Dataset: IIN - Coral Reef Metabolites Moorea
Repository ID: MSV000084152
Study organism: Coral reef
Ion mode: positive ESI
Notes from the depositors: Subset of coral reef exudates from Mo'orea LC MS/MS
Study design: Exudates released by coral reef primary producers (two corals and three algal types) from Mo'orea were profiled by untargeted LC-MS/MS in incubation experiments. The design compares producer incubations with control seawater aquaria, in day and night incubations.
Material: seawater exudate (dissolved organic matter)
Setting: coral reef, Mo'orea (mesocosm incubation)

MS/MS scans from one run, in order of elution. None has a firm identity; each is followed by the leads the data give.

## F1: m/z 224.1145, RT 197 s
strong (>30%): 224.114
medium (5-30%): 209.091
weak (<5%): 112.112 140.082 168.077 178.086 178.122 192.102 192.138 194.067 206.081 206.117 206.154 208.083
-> Peaks explained: 208.083 C8H10N5O2+, 194.067 C7H8N5O2+. Ion C9H14N5O2+, likely [M+H]+ of C9H13N5O2; structure open.

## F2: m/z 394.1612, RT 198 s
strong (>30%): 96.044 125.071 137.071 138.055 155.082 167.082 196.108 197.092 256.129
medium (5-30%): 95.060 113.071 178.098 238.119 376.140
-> Assigned ions: 197.092 C9H13N2O3+, 167.082 C8H11N2O2+, 155.082 C7H11N2O2+. Ion formula probably C18H24N3O7+.

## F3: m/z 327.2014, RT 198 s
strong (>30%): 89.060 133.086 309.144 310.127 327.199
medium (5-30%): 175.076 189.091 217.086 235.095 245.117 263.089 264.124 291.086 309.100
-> Fragments with one fitting formula: 133.086 C6H13O3+, 89.060 C4H9O2+.

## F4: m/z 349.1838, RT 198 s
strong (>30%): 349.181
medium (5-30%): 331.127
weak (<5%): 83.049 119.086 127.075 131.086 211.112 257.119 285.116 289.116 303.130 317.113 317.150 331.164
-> Fragments with one fitting formula: 127.075 C7H11O2+, 119.086 C9H11+, 83.049 C5H7O+.

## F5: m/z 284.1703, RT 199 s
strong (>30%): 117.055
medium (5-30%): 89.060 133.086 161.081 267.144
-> Assigned ions: 267.144 C11H23O7+, 133.086 C6H13O3+, 117.055 C5H9O3+, 89.060 C4H9O2+. [M+NH4]+ of C11H22O7; best candidate, uncertain: COC(=O)COCCOCCOCCOCCO.
Structure candidates for C11H22O7 [M+NH4]+, most likely first: 69% COC(=O)COCCOCCOCCOCCO; 31% none of these

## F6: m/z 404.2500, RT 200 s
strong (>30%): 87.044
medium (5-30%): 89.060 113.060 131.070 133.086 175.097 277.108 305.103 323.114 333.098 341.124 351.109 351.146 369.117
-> Fragments with one fitting formula: 131.070 C6H11O3+, 89.060 C4H9O2+, 87.044 C4H7O2+.

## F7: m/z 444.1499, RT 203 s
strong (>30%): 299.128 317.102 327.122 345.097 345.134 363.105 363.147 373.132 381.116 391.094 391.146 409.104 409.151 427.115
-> Composition C19H26NO11+; not identified further. A better scan would help confirm this.

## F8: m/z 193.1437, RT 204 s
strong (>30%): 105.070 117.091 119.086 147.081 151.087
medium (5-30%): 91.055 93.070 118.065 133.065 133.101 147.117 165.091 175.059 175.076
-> Fragment formulas: 117.091 C6H13O2+, 105.070 C8H9+. Ion C9H21O4+, likely [M+H]+ of C9H20O4; structure open.

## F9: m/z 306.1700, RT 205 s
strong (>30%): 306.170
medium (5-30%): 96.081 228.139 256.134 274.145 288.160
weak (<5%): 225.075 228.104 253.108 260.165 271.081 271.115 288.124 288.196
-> Fragments: 288.160 C17H22NO3+, 274.145 C16H20NO3+, 260.165 C16H22NO2+, 256.134 C16H18NO2+, 228.139 C15H18NO+, 96.081 C6H10N+. Ion C17H24NO4+, likely [M+H]+ of C17H23NO4; structure open.

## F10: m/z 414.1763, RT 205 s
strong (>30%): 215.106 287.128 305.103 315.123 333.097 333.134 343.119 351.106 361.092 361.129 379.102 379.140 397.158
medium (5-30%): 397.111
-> Losses from the precursor: H2O + NH3 to 379.140.

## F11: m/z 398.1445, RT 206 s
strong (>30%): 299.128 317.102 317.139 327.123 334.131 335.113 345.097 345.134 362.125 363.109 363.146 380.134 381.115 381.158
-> Fragment formulas: 380.134 C18H22NO8+, 363.109 C18H19O8+. Composition C18H24NO9+; not identified further.

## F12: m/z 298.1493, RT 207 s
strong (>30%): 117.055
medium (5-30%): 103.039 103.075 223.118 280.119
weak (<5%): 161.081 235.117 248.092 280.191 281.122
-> Peaks explained: 223.118 C9H19O6+, 161.081 C7H13O4+, 117.055 C5H9O3+, 103.075 C5H11O2+, 103.039 C4H7O3+. [M+NH4]+ of C11H20O8; best candidate, uncertain: COC(=O)COCCOCCOCCOCC(=O)O.
Structure candidates for C11H20O8 [M+NH4]+, most likely first: 57% COC(=O)COCCOCCOCCOCC(=O)O; 43% none of these

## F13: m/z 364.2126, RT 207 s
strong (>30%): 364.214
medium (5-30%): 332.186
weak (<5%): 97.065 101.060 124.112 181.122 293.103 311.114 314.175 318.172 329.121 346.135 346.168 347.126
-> Fragment formulas: 332.186 C19H26NO4+, 181.122 C11H17O2+, 124.112 C8H14N+, 101.060 C5H9O2+. Ion C20H30NO5+, likely [M+H]+ of C20H29NO5; structure open.

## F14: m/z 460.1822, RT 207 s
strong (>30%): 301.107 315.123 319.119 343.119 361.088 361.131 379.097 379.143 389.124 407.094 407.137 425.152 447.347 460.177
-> Unknown.

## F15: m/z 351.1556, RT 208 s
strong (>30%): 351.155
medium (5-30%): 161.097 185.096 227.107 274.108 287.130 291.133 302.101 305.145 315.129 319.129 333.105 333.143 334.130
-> Fragment formulas: 319.129 C16H19N2O5+, 274.108 C15H16NO4+. Ion formula probably C17H23N2O6+.

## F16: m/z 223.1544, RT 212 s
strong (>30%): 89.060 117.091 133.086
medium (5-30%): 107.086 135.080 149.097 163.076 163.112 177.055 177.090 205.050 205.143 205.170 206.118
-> Fragments: 133.086 C6H13O3+, 117.091 C6H13O2+, 89.060 C4H9O2+. [M+H]+ of C10H22O5; best candidate, uncertain: 3,6,9,12-Tetraoxatetradecan-1-ol, CCOCCOCCOCCOCCO.
Structure candidates for C10H22O5 [M+H]+, most likely first: 56% 3,6,9,12-Tetraoxatetradecan-1-ol, CCOCCOCCOCCOCCO; 44% none of these

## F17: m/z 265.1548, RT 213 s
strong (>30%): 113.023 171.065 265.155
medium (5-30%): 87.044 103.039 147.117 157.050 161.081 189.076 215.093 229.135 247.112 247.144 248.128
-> Ion formula probably C14H21N2O3+.

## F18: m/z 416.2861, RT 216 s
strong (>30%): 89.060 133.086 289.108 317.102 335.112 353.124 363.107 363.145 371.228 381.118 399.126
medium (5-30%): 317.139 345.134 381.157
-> Ion formula probably C18H42NO9+. A better scan would help confirm this. Some main peaks are unassigned, so the spectrum may be mixed.

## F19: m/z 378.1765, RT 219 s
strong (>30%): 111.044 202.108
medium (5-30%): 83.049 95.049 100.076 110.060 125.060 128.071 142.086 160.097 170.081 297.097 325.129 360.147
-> Peaks explained: 202.108 C9H16NO4+, 160.097 C7H14NO3+, 142.086 C7H12NO2+, 111.044 C6H7O2+. Ion formula probably C16H28NO9+.

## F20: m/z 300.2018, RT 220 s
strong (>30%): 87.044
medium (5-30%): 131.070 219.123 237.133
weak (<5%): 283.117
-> Fragment formulas: 219.123 C10H19O5+, 87.044 C4H7O2+. [M+NH4]+ of C12H26O7; best candidate, uncertain: Hexaethylene glycol, OCCOCCOCCOCCOCCOCCO.
Structure candidates for C12H26O7 [M+NH4]+, most likely first: 61% Hexaethylene glycol, OCCOCCOCCOCCOCCOCCO; 39% none of these

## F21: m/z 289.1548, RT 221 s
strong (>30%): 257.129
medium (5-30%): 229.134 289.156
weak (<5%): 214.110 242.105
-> Fragment formulas: 257.129 C15H17N2O2+, 229.134 C14H17N2O+. [M+H]+ of C16H20N2O3; best candidate, uncertain: COC(=O)c1ccc(C)cc1C1=NC(C)(C(C)C)C(=O)N1.
Structure candidates for C16H20N2O3 [M+H]+, most likely first: 62% COC(=O)c1ccc(C)cc1C1=NC(C)(C(C)C)C(=O)N1; 16% Imazamethabenz methyl (meta), COC(=O)c1cc(C)ccc1C1=NC(C)(C(C)C)C(=O)N1; 6% Rollipyrrole, C=CC1=C(C)C(=O)NC1(C=C1NC(=O)C(CC)=C1C)OC; 4% CCC1=C(C)C(=O)NC1=Cc1[nH]c(C)c(C(=O)OC)c1C; 12% none of these

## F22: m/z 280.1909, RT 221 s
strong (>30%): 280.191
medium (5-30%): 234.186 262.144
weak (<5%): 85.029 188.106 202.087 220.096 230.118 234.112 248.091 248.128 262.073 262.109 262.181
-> Assigned ions: 262.181 C16H24NO2+, 234.186 C15H24NO+, 85.029 C4H5O2+. Ion formula probably C16H26NO3+.

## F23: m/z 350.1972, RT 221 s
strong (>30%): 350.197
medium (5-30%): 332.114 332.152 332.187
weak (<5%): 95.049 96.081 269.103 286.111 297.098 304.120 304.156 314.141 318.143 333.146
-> Composition C19H28NO5+; not identified further. A better scan would help confirm this.

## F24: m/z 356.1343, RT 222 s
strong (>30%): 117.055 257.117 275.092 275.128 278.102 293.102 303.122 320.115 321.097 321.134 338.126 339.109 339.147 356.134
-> Peaks explained: 339.109 C16H19O8+, 321.097 C16H17O7+, 320.115 C16H18NO6+, 117.055 C5H9O3+. Composition C16H22NO8+; not identified further.

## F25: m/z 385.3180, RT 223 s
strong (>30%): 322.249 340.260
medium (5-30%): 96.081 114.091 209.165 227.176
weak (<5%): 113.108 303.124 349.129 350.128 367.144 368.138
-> Ranked ion formulas (unconfirmed): C20H41N4O3+ (score 0.42, explains 66%). Losses from the precursor: C2H7N to 340.260. Fragments with one fitting formula: 114.091 C6H12NO+, 96.081 C6H10N+.

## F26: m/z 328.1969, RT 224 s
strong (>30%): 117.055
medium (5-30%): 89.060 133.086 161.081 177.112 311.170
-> Peaks explained: 311.170 C13H27O8+, 133.086 C6H13O3+, 117.055 C5H9O3+, 89.060 C4H9O2+. [M+NH4]+ of C13H26O8, probably COC(=O)COCCOCCOCCOCCOCCO.
Structure candidates for C13H26O8 [M+NH4]+, most likely first: 73% COC(=O)COCCOCCOCCOCCOCCO; 27% none of these

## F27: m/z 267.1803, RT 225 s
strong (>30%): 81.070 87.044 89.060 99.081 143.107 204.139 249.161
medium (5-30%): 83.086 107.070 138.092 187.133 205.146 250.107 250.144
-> Ranked ion formulas (unconfirmed): C12H27O6+ (score 0.42, explains 63%). Fragments with one fitting formula: 138.092 C8H12NO+, 107.070 C4H11O3+, 89.060 C4H9O2+.

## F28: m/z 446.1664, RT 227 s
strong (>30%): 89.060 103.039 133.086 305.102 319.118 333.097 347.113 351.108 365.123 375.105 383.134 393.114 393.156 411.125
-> Ion C19H28NO11+, likely [M+NH4]+ of C19H24O11; structure open. A better scan would help confirm this.

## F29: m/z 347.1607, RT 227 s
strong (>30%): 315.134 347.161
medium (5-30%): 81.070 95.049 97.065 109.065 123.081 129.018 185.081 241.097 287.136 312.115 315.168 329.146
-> Ion formula probably C18H23N2O5+. This spectrum alone may not be enough to confirm it.
